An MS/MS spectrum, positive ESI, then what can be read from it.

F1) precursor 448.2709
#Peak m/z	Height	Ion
118.0905	38
123.0862	51
179.0530	40
192.0646	41	C10H10NO3+
209.1359	47
221.1306	40
230.0765	53
321.1119	41
326.1760	93
344.1846	265	C20H26NO4+ (C5H12O2 lost)
358.2684	43
361.2013	45	C21H29O5+ (C4H9NO lost)
362.1280	52
362.1964	999	C20H28NO5+ (C5H10O lost)
363.1992	167
393.2776	50
411.2827	84
429.3006	540
430.3006	155
431.3066	39
446.7397	39
448.2726	216	C25H38NO6+ precursor
Identity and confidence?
Best ion formula, uncertain: C25H38NO6+. The call may need more than this one scan. RT 296 s.

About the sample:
Species: Homo sapiens
Mass spectrometer: maXis
Study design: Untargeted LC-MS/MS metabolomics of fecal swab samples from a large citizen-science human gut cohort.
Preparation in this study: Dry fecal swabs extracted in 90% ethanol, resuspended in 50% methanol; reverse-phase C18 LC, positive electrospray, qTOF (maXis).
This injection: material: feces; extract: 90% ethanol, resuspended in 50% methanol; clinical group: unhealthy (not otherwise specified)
Title: AmericanGut3K dataset
